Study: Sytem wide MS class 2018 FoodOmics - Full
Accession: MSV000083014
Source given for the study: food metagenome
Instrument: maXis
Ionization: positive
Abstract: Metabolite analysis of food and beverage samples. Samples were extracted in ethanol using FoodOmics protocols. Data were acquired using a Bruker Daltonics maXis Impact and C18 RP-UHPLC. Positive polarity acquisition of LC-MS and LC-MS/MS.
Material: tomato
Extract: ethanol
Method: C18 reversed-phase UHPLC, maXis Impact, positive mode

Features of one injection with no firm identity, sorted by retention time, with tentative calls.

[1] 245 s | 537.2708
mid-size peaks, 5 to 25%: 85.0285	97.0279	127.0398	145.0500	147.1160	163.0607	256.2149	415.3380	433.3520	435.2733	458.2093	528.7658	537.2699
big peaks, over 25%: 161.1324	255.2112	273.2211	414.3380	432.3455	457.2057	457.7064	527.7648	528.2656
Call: Best ion formula, uncertain: C28H41O10+. Some main peaks are unassigned, so the spectrum may be mixed.

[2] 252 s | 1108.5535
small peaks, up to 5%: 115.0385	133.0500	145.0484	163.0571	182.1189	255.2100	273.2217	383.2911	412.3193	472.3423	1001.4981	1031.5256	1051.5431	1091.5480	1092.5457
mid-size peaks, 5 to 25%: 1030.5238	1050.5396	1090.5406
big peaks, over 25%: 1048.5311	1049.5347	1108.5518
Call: [M+H]+ of C52H85NO24; a weak lead is CC(=O)OC1C(C)CNC2C(C)C3C(CC4C5CCC6CC(OC7OC(CO)C(OC8OC(CO)C(O)C(OC9OCC(O)C(O)C9O)C8OC8OC(CO)C(O)C(O)C8O)C(O)C7O)CCC6(C)C5CCC43C)OC21O or something close to it. A better scan would help confirm this. (p = 0.67).
Annotated peaks: m/z 1108.5518 precursor | m/z 1090.5406 C52H84NO23+ (loss of H2O) | m/z 1048.5311 C50H82NO22+ (loss of C2H4O2) | m/z 1031.5256 C47H83O24+ (loss of C5H3N) | m/z 1030.5238 C50H80NO21+ (loss of C2H6O3) | m/z 1001.4981 C49H77O21+ (loss of C3H9NO3) | m/z 472.3423 C29H46NO4+ | m/z 273.2217 C19H29O+ | m/z 255.2100 C19H27+ | m/z 133.0500 C5H9O4+
Ranked candidates for C52H85NO24 [M+H]+: CC(=O)OC1C(C)CNC2C(C)C3C(CC4C5CCC6CC(OC7OC(CO)C(OC8OC(CO)C(O)C(OC9OCC(O)C(O)C9O)C8OC8OC(CO)C(O)C(O)C8O)C(O)C7O)CCC6(C)C5CCC43C)OC21O (0.14) | CC(=O)OC1CC(CO)CNC12OC1CC3C4CCC5CC(OC6OC(CO)C(OC7OC(CO)C(O)C(OC8OCC(O)C(O)C8O)C7OC7OC(CO)C(O)C(O)C7O)C(O)C6O)CCC5(C)C4CCC3(C)C1C2C (in silico) (0.04) | not listed (0.82)

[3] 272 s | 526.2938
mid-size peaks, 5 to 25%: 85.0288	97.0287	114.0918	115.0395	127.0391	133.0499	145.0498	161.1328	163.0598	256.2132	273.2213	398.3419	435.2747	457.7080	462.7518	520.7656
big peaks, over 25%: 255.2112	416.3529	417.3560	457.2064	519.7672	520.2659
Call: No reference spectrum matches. Formula: undetermined. Fragments with one fitting formula: 161.1328 C12H17+, 115.0395 C5H7O3+, 114.0918 C6H12NO+, 97.0287 C5H5O2+, 85.0288 C4H5O2+.

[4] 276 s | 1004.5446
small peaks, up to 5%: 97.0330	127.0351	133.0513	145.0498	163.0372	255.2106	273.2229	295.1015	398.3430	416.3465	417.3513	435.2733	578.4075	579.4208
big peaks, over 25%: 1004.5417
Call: Likely formula C49H81NO20 ([M+H]+, ion C49H82NO20+). Likely class: Steroids and steroid derivatives. (p = 0.88).
Annotated peaks: m/z 1004.5417 precursor | m/z 578.4075 C33H56NO7+ | m/z 435.2733 C25H39O6+ | m/z 398.3430 C27H44NO+ | m/z 295.1015 C11H19O9+ | m/z 273.2229 C19H29O+ | m/z 255.2106 C19H27+ | m/z 145.0498 C6H9O4+

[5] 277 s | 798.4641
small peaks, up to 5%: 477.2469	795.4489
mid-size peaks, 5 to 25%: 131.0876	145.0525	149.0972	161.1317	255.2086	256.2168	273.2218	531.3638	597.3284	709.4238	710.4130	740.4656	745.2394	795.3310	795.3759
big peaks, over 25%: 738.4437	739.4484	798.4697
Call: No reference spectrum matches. Formula: undetermined. Precursor loses C2H4O2 to 738.4437. Fragments with one fitting formula: 161.1317 C12H17+.

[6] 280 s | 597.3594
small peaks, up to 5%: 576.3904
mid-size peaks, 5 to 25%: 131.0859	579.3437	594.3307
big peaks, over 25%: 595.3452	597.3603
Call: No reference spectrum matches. Candidate ion formulas, none certain: C39H49O5+ 0.20. Fragments with one fitting formula: 131.0859 C10H11+.

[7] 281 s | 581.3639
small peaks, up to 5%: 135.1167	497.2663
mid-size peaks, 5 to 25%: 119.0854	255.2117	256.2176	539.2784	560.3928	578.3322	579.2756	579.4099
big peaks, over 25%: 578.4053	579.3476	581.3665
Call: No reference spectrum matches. Formula: undetermined. Fragments with one fitting formula: 135.1167 C10H15+, 119.0854 C9H11+.

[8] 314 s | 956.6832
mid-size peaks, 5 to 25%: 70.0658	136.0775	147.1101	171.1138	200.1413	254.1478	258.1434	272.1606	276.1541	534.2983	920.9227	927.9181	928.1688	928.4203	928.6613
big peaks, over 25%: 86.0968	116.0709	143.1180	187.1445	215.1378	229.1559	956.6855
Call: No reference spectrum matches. Formula: undetermined. Fragments with one fitting formula: 116.0709 C5H10NO2+, 86.0968 C5H12N+, 70.0658 C4H8N+. Often a marker: 86.0968 (leucine or isoleucine immonium); isomers are possible.

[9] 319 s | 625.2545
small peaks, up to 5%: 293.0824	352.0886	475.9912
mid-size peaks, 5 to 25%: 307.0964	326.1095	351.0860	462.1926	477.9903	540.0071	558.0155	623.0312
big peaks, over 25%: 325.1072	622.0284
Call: The ion is C36H37N2O8+. Some main peaks are unassigned, so the spectrum may be mixed.

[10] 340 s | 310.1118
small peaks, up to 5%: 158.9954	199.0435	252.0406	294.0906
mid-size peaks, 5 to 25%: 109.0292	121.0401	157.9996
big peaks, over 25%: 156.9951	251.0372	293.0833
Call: [M+NH4]+ of C15H16O4S; best candidate, uncertain: 4-((4-Isopropoxyphenyl)sulfonyl)phenol, CC(C)Oc1ccc(S(=O)(=O)c2ccc(O)cc2)cc1. (p = 0.59).
Annotated peaks: m/z 293.0833 C15H17O4S+ (loss of NH3) | m/z 251.0372 C12H11O4S+ (loss of C3H9N) | m/z 156.9951 C6H5O3S+ (loss of C9H15NO) | m/z 109.0292 C6H5O2+
Ranked candidates for C15H16O4S [M+NH4]+: 4-((4-Isopropoxyphenyl)sulfonyl)phenol, CC(C)Oc1ccc(S(=O)(=O)c2ccc(O)cc2)cc1 (0.59) | not listed (0.41)

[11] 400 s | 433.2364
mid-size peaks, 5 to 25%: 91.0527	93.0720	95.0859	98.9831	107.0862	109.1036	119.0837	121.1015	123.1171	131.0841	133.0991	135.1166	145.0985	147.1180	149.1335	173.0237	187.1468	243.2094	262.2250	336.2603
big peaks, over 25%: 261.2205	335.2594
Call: A weak lead: LPA 18:3, C21H37O7P, [M+H]+. (p = 0.51).
Annotated peaks: m/z 335.2594 C21H35O3+ (loss of H3PO4) | m/z 261.2205 C18H29O+ (loss of C3H9O6P) | m/z 149.1335 C11H17+ | m/z 135.1166 C10H15+ | m/z 123.1171 C9H15+ | m/z 121.1015 C9H13+ | m/z 107.0862 C8H11+ | m/z 95.0859 C7H11+

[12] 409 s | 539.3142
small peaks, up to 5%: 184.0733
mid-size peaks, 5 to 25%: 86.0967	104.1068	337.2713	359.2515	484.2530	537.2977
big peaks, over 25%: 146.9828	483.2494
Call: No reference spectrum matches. Formula: undetermined. Precursor loses C4H8 to 483.2494. Fragments with one fitting formula: 104.1068 C5H14NO+, 86.0967 C5H12N+. Often a marker: 104.1068 (choline); isomers are possible.

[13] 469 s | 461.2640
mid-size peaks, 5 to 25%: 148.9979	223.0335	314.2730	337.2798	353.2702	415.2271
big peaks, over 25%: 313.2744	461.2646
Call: [M+Na]+ of C21H43O7P; a weak lead is CCCCCCCCCCCCCCCC(=O)OCC(O)COP(=O)(O)OCC or something close to it. Likely class: Glycerophospholipids. (p = 0.69).
Annotated peaks: m/z 461.2646 precursor | m/z 353.2702 C21H37O4+ (loss of H6NaO3P) | m/z 313.2744 C19H37O3+ (loss of C2H6NaO4P) | m/z 223.0335 C5H13NaO6P+ | m/z 148.9979 C2H7NaO4P+
Ranked candidates for C21H43O7P [M+Na]+: CCCCCCCCCCCCCCCC(=O)OCC(O)COP(=O)(O)OCC (0.69) | not listed (0.31)

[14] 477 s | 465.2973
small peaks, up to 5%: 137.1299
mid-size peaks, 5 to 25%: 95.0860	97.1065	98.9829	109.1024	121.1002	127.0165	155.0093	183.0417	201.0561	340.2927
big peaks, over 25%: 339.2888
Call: Likely formula C23H45O7P ([M+H]+, ion C23H46O7P+). This ion alone may not settle the call. (p = 0.71).
Annotated peaks: m/z 339.2888 C21H39O3+ (loss of C2H7O4P) | m/z 183.0417 C5H12O5P+ | m/z 127.0165 C2H8O4P+ | m/z 95.0860 C7H11+

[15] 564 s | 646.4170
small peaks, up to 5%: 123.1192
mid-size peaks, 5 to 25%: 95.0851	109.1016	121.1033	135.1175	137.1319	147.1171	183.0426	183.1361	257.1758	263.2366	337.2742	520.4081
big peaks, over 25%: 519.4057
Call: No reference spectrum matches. Formula: undetermined. Fragments with one fitting formula: 147.1171 C11H15+, 137.1319 C10H17+, 135.1175 C10H15+, 109.1016 C8H13+, 95.0851 C7H11+.
